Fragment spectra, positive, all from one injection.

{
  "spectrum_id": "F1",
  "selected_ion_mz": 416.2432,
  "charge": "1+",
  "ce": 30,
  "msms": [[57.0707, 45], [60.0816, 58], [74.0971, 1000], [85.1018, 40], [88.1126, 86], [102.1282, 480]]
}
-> Candidate ion formulas, none certain: C24H34NO5+ (score 0.89, explains 80%). Under C24H34NO5+: fragment formulas: 102.1282 C6H16N+, 88.1126 C5H14N+, 85.1018 C6H13+, 74.0971 C4H12N+, 60.0816 C3H10N+, 57.0707 C4H9+. RT = 157 s

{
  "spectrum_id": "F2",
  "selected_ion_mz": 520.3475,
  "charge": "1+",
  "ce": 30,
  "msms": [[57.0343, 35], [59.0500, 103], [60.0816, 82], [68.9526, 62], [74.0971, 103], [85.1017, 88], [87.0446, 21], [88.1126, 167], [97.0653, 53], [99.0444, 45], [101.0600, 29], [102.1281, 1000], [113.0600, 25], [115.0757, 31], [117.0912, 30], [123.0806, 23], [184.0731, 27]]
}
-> Candidate ion formulas, none certain: C26H50NO9+ (score 0.68, explains 83%). Under C26H50NO9+: main product ions: 99.0444 C5H7O2+, 97.0653 C6H9O+, 85.1017 C6H13+, 59.0500 C3H7O+. RT = 196 s

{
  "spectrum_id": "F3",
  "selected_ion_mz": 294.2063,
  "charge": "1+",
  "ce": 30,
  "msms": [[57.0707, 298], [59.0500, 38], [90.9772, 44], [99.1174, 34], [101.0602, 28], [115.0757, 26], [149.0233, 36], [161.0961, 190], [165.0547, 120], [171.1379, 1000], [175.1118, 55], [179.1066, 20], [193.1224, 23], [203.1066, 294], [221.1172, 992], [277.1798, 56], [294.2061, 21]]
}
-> Ion formula C17H28NO3+; adduct and structure open. A better scan would help confirm this. Estimated probability 0.98. RT = 134 s.
Annotated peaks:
- 57.0707: C4H9+
- 161.0961: C11H13O+
- 165.0547: C9H9O3+
- 171.1379: C10H19O2+
- 175.1118: C12H15O+
- 221.1172: C13H17O3+
- 277.1798: C17H25O3+
- 294.2061: C17H28NO3+ (precursor)

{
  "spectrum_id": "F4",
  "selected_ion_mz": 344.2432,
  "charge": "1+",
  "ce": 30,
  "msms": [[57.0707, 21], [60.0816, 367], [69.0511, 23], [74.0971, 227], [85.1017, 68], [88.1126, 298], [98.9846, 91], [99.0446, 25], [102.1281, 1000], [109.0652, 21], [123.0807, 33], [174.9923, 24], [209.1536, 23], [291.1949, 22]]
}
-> Ion formula probably C18H34NO5+. Estimated probability 0.81. The spectrum may be mixed. RT = 131 s.
Annotated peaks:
- 60.0816: C3H10N+
- 74.0971: C4H12N+
- 85.1017: C6H13+
- 88.1126: C5H14N+
- 102.1281: C6H16N+

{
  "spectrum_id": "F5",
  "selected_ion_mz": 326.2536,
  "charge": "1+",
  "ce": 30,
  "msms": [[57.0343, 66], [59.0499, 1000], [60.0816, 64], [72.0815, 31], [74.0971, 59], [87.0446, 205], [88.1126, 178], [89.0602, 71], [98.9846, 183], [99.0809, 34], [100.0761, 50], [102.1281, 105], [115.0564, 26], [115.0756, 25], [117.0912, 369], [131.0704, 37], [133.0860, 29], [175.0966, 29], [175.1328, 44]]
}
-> Likely PPG (5), CC(O)COC(C)COC(C)COC(C)COC(C)CO or a close isomer (C15H32O6, [M+NH4]+). Likely class: Organooxygen compounds. Estimated probability 0.77. RT = 118 s.
Annotated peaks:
- 57.0343: C3H5O+
- 59.0499: C3H7O+
- 87.0446: C4H7O2+
- 89.0602: C4H9O2+
- 117.0912: C6H13O2+
- 175.1328: C9H19O3+
Possible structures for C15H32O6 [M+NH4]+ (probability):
- PPG (5), CC(O)COC(C)COC(C)COC(C)COC(C)CO (0.40)
- OCCCOCCCOCCCOCCCOCCCO (0.13)
- not listed (0.47)

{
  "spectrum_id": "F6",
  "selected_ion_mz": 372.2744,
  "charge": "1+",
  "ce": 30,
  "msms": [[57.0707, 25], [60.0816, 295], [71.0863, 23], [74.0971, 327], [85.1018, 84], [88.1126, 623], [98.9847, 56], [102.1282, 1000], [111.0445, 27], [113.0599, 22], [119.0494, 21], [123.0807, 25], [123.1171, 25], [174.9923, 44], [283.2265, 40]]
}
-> Ion formula probably C20H38NO5+. Estimated probability 0.73. RT = 132 s.
Annotated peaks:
- 60.0816: C3H10N+
- 74.0971: C4H12N+
- 85.1018: C6H13+
- 88.1126: C5H14N+
- 102.1282: C6H16N+
- 283.2265: C17H31O3+

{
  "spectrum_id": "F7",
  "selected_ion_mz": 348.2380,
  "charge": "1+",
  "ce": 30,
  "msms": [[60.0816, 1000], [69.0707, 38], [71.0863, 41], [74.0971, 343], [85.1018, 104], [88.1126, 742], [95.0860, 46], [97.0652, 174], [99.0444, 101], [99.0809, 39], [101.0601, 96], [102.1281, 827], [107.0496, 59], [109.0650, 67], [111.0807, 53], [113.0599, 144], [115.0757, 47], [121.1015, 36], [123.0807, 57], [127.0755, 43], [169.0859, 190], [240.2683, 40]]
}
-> Ion formula probably C17H34NO6+. Estimated probability 0.85. The spectrum may be mixed. RT = 190 s.
Annotated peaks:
- 71.0863: C5H11+
- 85.1018: C6H13+
- 95.0860: C7H11+
- 97.0652: C6H9O+
- 99.0444: C5H7O2+
- 101.0601: C5H9O2+
- 107.0496: C7H7O+
- 109.0650: C7H9O+
- 111.0807: C7H11O+
- 113.0599: C6H9O2+
- 115.0757: C6H11O2+
- 123.0807: C8H11O+
- 127.0755: C7H11O2+
- 169.0859: C9H13O3+

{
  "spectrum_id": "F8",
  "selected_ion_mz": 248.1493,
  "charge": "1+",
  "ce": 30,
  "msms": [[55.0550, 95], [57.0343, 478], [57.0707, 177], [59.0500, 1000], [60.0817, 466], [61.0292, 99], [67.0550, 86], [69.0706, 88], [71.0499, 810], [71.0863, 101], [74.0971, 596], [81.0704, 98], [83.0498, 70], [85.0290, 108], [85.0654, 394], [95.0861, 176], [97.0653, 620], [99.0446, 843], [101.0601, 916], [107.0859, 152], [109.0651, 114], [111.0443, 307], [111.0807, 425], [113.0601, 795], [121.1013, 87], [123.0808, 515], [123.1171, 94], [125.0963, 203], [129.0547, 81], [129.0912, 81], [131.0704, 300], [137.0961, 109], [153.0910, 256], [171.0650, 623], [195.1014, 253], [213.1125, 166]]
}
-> Ion formula probably C11H22NO5+. Estimated probability 0.87. RT = 156 s.
Annotated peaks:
- 55.0550: C4H7+
- 57.0343: C3H5O+
- 57.0707: C4H9+
- 59.0500: C3H7O+
- 61.0292: C2H5O2+
- 67.0550: C5H7+
- 69.0706: C5H9+
- 71.0499: C4H7O+
- 71.0863: C5H11+
- 81.0704: C6H9+
- 83.0498: C5H7O+
- 85.0290: C4H5O2+
- 85.0654: C5H9O+
- 95.0861: C7H11+
- 97.0653: C6H9O+
- 99.0446: C5H7O2+
- 101.0601: C5H9O2+
- 107.0859: C8H11+
- 109.0651: C7H9O+
- 111.0443: C6H7O2+
- 111.0807: C7H11O+
- 113.0601: C6H9O2+
- 121.1013: C9H13+
- 123.0808: C8H11O+
- 123.1171: C9H15+
- 125.0963: C8H13O+
- 129.0547: C6H9O3+
- 129.0912: C7H13O2+
- 131.0704: C6H11O3+
- 137.0961: C9H13O+
- 153.0910: C9H13O2+
- 171.0650: C8H11O4+
- 195.1014: C11H15O3+
- 213.1125: C11H17O4+

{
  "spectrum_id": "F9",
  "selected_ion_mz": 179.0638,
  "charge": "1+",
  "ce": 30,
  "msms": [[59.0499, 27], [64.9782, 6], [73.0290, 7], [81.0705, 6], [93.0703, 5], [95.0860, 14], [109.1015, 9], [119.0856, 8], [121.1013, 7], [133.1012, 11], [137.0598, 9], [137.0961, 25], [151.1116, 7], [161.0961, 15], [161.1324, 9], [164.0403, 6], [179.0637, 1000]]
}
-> Low-mass fragments fit 119.0856 C9H11+, 93.0703 C7H9+. RT = 135 s

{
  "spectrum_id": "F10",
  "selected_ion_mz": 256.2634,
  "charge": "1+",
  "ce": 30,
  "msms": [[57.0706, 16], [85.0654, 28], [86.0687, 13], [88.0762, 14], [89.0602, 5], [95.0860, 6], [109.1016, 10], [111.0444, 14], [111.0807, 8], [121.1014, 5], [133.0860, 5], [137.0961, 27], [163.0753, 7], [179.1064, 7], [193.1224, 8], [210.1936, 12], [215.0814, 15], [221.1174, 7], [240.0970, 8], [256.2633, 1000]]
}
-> Ion formula probably C16H34NO+. RT = 148 s

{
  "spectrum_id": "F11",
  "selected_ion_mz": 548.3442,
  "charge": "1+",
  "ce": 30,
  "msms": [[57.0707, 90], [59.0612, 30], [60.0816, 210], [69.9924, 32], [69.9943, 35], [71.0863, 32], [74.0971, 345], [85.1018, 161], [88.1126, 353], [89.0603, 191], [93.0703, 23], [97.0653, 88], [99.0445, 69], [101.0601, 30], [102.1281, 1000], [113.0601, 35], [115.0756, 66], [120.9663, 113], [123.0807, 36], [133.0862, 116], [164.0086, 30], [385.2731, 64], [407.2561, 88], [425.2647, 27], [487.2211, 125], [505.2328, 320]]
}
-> Low-mass fragments fit 133.0862 C6H13O3+, 115.0756 C6H11O2+, 102.1281 C6H16N+, 99.0445 C5H7O2+, 97.0653 C6H9O+, 89.0603 C4H9O2+, 88.1126 C5H14N+, 85.1018 C6H13+, 74.0971 C4H12N+, 60.0816 C3H10N+. Commonly read as 89.0603 (polyethylene glycol unit), though other structures fit. Candidate ion formulas, none certain: C27H50NO10+ (score 0.40, explains 73%). RT = 202 s

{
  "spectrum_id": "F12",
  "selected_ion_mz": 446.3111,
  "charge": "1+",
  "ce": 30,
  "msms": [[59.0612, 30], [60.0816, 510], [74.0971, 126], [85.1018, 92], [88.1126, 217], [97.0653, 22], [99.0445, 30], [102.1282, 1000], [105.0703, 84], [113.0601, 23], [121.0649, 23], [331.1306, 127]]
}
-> Low-mass fragments fit 105.0703 C8H9+, 102.1282 C6H16N+, 88.1126 C5H14N+, 85.1018 C6H13+, 74.0971 C4H12N+. The spectrum may be mixed. RT = 135 s

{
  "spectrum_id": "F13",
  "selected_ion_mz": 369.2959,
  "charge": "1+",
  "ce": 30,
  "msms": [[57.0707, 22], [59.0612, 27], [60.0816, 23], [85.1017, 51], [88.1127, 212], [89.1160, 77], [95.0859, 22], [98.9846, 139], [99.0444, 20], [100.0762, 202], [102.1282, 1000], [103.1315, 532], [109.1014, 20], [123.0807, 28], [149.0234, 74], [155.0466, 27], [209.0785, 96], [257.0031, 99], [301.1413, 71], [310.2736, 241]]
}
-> Low-mass fragments fit 102.1282 C6H16N+, 100.0762 C5H10NO+, 88.1127 C5H14N+, 85.1017 C6H13+. RT = 174 s

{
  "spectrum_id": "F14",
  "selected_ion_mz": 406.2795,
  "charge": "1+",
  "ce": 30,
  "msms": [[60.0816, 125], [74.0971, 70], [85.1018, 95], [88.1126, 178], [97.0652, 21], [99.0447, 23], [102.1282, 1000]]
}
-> Low-mass fragments fit 102.1282 C6H16N+, 88.1126 C5H14N+, 85.1018 C6H13+, 74.0971 C4H12N+. Candidate ion formulas, none certain: C20H40NO7+ (score 0.88, explains 85%). RT = 189 s

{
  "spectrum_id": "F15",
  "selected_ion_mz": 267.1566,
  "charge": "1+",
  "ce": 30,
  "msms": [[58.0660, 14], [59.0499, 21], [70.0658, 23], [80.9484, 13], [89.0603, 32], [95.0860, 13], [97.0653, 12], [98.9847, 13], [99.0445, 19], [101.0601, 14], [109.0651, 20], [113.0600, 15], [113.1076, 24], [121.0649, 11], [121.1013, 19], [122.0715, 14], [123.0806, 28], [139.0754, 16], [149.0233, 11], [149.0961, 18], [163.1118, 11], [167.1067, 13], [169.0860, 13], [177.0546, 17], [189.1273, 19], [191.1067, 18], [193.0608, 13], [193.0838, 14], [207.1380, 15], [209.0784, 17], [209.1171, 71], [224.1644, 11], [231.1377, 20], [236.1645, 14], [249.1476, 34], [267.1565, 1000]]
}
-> Low-mass fragments fit 122.0715 C6H8N3+, 113.1076 C6H13N2+, 113.0600 C6H9O2+, 101.0601 C5H9O2+, 99.0445 C5H7O2+, 97.0653 C6H9O+, 95.0860 C7H11+, 89.0603 C4H9O2+, 70.0658 C4H8N+, 59.0499 C3H7O+. Commonly read as 89.0603 (polyethylene glycol unit), 70.0658 (proline immonium), though other structures fit. RT = 118 s

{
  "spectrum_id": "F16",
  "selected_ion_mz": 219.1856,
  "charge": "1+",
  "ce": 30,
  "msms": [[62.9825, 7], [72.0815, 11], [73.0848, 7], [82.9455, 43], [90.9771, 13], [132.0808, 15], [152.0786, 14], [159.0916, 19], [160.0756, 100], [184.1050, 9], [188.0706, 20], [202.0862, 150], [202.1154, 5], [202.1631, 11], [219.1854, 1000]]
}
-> Low-mass fragments fit 132.0808 C9H10N+, 72.0815 C4H10N+. RT = 118 s

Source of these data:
Sample origin: Homo sapiens
Instrument: Thermo Q Exactive Orbitrap
Sample metadata: extract: methanol/MTBE/water lipid extraction (upper MTBE phase); strain: MiaPaCa-2; material: pancreatic cancer cells; chromatography: Reversed phase; Cadenza CD-C18 HPLC column (3.0 μm) 2.0 mm i.d. x 150 mm length (Imtakt, CD025)
Study: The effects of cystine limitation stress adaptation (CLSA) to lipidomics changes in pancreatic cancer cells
